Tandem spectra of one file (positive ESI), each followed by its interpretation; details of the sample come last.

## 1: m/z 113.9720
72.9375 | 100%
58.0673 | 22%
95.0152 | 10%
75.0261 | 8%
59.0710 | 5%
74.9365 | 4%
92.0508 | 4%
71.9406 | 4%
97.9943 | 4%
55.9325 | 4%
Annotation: Reads as inorganic or metal-containing ion. (p = 0.80). tR 14 s.

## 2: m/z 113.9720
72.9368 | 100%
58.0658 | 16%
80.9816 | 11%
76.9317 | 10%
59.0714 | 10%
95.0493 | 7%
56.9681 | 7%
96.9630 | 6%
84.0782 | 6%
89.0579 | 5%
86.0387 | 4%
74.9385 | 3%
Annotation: Reads as inorganic or metal-containing ion. (p = 0.80). tR 9 s.

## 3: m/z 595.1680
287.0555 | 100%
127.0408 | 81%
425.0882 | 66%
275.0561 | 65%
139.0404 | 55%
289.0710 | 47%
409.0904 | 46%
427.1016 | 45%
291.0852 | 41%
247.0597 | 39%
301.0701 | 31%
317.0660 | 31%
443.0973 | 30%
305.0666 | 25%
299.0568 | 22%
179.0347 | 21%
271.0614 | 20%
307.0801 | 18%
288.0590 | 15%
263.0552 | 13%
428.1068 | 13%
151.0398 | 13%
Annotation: Tentatively Cyanidin-3-O-rutinoside, CC1OC(OCC2OC(Oc3cc4c(O)cc(O)cc4[o+]c3-c3ccc(O)c(O)c3)C(O)C(O)C2O)C(O)C(O)C1O or a related isomer (C27H31O15, [M]+). (p = 0.52). tR 104 s.
Structure candidates for C27H31O15 [M]+, most likely first: 0.32 Cyanidin-3-O-rutinoside, CC1OC(OCC2OC(Oc3cc4c(O)cc(O)cc4[o+]c3-c3ccc(O)c(O)c3)C(O)C(O)C2O)C(O)C(O)C1O; 0.68 not listed
Peak assignments: 443.0973 = C22H19O10+ (C5H12O5 lost); 427.1016 = C22H19O9+ (C5H12O6 lost); 317.0660 = C16H13O7+; 307.0801 = C15H15O7+; 305.0666 = C15H13O7+; 301.0701 = C16H13O6+; 299.0568 = C16H11O6+; 291.0852 = C15H15O6+; 289.0710 = C15H13O6+; 287.0555 = C15H11O6+; 275.0561 = C14H11O6+; 271.0614 = C15H11O5+; 263.0552 = C13H11O6+; 247.0597 = C13H11O5+; 179.0347 = C9H7O4+; 151.0398 = C8H7O3+; 139.0404 = C7H7O3+

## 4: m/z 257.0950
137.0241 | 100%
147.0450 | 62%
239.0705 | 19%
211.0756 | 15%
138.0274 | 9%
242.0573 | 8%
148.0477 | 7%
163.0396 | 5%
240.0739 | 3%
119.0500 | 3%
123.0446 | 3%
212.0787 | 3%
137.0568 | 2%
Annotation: Probably not a sample metabolite as such: calcium adduct ion, CaC11H18N2ONa+. (p = 0.58). tR 167 s.

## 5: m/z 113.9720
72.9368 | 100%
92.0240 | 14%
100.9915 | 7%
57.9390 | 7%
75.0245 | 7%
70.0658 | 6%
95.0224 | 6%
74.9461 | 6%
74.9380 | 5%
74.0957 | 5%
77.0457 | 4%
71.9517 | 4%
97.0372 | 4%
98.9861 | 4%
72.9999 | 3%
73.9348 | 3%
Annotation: Reads as inorganic or metal-containing ion. (p = 0.80). tR 15 s.

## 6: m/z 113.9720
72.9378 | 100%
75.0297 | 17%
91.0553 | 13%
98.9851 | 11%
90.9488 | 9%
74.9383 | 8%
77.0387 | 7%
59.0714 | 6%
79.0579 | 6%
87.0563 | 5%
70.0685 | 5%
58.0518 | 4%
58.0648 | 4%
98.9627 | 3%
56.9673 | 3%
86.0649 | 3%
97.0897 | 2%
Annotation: Reads as inorganic or metal-containing ion. (p = 0.80). tR 6 s.

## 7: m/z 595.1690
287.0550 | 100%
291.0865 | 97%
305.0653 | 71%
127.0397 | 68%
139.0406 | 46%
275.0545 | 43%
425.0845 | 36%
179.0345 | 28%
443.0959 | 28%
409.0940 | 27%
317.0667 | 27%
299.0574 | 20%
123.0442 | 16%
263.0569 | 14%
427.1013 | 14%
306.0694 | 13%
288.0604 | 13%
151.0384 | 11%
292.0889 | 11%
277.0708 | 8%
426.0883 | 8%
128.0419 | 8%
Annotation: Ion formula probably C27H31O15+. (p = 0.88). tR 118 s.
Peak assignments: 443.0959 = C22H19O10+ (C5H12O5 lost); 427.1013 = C22H19O9+ (C5H12O6 lost); 409.0940 = C15H21O13+ (C12H10O2 lost); 317.0667 = C16H13O7+; 305.0653 = C15H13O7+; 299.0574 = C16H11O6+; 291.0865 = C15H15O6+; 287.0550 = C15H11O6+; 277.0708 = C14H13O6+; 275.0545 = C14H11O6+; 263.0569 = C13H11O6+; 179.0345 = C9H7O4+; 151.0384 = C8H7O3+; 127.0397 = C6H7O3+; 123.0442 = C7H7O2+

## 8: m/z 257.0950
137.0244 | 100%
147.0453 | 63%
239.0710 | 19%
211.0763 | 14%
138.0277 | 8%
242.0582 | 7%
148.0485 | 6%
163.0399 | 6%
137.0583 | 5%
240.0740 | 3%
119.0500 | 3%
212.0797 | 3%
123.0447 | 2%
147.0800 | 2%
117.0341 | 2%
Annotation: Probably not a sample metabolite as such: calcium adduct ion, CaC11H18N2ONa+. (p = 0.58). tR 170 s.

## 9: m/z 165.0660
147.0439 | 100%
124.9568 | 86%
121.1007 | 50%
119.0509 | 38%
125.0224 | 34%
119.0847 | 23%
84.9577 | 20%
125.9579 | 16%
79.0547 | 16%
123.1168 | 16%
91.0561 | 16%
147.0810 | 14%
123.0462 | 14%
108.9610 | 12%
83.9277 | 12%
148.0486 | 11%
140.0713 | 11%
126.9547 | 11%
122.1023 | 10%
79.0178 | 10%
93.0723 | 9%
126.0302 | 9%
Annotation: Reads as inorganic or metal-containing ion. A better scan would help confirm this. (p = 0.78). tR 175 s.

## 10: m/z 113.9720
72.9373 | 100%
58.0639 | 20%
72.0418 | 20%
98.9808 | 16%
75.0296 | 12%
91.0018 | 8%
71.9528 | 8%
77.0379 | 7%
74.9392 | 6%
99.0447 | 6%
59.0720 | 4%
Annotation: Reads as inorganic or metal-containing ion. A better scan would help confirm this. (p = 0.78). tR 16 s.

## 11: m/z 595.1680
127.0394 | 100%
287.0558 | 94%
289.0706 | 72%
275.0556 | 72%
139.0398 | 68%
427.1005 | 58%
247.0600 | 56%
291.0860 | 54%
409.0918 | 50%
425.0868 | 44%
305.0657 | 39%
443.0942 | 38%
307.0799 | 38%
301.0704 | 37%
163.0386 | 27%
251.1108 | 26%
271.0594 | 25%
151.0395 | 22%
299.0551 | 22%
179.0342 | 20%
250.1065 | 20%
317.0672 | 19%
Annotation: Ion formula probably C27H31O15+. (p = 0.66). tR 114 s.
Structure candidates for C27H31O15 [M]+, most likely first: 0.32 Cyanidin-3-O-rutinoside, CC1OC(OCC2OC(Oc3cc4c(O)cc(O)cc4[o+]c3-c3ccc(O)c(O)c3)C(O)C(O)C2O)C(O)C(O)C1O; 0.68 not listed
Peak assignments: 443.0942 = C22H19O10+ (C5H12O5 lost); 427.1005 = C22H19O9+ (C5H12O6 lost); 317.0672 = C16H13O7+; 307.0799 = C15H15O7+; 305.0657 = C15H13O7+; 301.0704 = C16H13O6+; 299.0551 = C16H11O6+; 291.0860 = C15H15O6+; 289.0706 = C15H13O6+; 287.0558 = C15H11O6+; 275.0556 = C14H11O6+; 271.0594 = C15H11O5+; 251.1108 = C10H19O7+; 247.0600 = C13H11O5+; 179.0342 = C9H7O4+; 163.0386 = C9H7O3+; 151.0395 = C8H7O3+; 139.0398 = C7H7O3+; 127.0394 = C6H7O3+

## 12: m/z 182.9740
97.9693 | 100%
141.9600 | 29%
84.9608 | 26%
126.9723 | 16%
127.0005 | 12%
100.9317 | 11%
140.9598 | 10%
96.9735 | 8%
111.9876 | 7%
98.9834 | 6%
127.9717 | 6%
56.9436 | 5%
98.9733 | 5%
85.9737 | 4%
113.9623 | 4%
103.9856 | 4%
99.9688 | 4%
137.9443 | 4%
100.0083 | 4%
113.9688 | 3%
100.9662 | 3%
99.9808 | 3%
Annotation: Reads as inorganic or metal-containing ion. (p = 0.80). tR 25 s.

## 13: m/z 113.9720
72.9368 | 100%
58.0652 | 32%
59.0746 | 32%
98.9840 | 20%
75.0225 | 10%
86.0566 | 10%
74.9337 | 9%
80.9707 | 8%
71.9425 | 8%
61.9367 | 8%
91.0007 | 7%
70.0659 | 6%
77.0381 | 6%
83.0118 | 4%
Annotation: Reads as inorganic or metal-containing ion. (p = 0.80). tR 5 s.

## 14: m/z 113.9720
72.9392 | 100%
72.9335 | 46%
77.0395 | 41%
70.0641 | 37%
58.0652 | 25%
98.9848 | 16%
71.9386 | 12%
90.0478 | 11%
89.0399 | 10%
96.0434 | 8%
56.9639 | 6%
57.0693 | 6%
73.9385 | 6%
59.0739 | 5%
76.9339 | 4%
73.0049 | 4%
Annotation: Reads as inorganic or metal-containing ion. A better scan would help confirm this. (p = 0.78). tR 85 s.

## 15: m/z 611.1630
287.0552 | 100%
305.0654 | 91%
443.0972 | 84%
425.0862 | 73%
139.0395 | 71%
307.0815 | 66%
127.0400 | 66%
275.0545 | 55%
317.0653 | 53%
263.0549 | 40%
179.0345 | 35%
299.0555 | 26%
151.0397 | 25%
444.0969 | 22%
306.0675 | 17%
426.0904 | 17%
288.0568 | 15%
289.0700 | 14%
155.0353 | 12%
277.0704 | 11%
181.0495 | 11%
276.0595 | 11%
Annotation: Ion formula probably C27H31O16+. A better scan would help confirm this. (p = 0.88). tR 97 s.
Peak assignments: 443.0972 = C22H19O10+ (C5H12O6 lost); 317.0653 = C16H13O7+; 307.0815 = C15H15O7+; 305.0654 = C15H13O7+; 299.0555 = C16H11O6+; 289.0700 = C15H13O6+; 287.0552 = C15H11O6+; 277.0704 = C14H13O6+; 275.0545 = C14H11O6+; 263.0549 = C13H11O6+; 181.0495 = C9H9O4+; 179.0345 = C9H7O4+; 155.0353 = C7H7O4+; 151.0397 = C8H7O3+; 139.0395 = C7H7O3+; 127.0400 = C6H7O3+

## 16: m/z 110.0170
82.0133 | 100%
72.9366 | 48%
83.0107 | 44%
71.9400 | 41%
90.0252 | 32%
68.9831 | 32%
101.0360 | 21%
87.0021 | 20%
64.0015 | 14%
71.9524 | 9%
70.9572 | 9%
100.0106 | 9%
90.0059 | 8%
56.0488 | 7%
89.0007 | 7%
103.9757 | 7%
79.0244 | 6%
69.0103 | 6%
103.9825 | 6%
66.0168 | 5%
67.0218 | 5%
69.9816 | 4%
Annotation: Reads as inorganic or metal-containing ion. A better scan would help confirm this. (p = 0.78). tR 24 s.

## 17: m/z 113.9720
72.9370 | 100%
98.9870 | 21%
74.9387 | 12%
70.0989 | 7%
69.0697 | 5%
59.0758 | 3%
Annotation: Reads as inorganic or metal-containing ion. (p = 0.80). tR 4 s.

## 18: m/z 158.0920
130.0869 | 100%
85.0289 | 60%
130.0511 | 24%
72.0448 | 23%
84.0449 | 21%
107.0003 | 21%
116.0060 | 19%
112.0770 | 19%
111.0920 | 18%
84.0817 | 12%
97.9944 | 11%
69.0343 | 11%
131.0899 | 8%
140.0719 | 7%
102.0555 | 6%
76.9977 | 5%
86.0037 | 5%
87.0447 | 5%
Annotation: Ion formula probably C6H12N3O2+. tR 44 s.

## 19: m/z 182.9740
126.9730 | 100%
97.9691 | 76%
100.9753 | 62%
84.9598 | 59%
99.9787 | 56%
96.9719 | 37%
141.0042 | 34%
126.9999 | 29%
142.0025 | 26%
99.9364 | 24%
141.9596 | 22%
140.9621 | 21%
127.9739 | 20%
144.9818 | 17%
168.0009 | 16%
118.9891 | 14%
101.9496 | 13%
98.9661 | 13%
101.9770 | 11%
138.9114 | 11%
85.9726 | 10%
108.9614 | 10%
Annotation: Reads as inorganic or metal-containing ion. (p = 0.80). tR 23 s.

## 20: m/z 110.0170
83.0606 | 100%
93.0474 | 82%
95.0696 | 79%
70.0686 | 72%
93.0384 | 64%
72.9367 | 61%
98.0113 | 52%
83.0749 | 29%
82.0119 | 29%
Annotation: Reads as inorganic or metal-containing ion. A better scan would help confirm this. (p = 0.78). tR 25 s.

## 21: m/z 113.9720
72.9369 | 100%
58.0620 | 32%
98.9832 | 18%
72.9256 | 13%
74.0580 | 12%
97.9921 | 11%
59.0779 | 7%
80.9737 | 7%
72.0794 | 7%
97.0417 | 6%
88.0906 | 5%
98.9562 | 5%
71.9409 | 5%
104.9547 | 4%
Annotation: Reads as inorganic or metal-containing ion. A better scan would help confirm this. (p = 0.78). tR 7 s.

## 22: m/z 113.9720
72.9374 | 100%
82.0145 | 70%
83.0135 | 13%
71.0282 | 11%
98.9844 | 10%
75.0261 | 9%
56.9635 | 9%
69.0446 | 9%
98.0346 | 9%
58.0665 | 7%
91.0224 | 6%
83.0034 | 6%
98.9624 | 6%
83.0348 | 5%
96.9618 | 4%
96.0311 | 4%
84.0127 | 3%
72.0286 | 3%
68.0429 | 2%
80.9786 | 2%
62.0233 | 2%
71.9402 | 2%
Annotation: Reads as inorganic or metal-containing ion. A better scan would help confirm this. (p = 0.78). tR 21 s.

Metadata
Organism or sample type: Camellia sinensis
Material: green tea
Dataset: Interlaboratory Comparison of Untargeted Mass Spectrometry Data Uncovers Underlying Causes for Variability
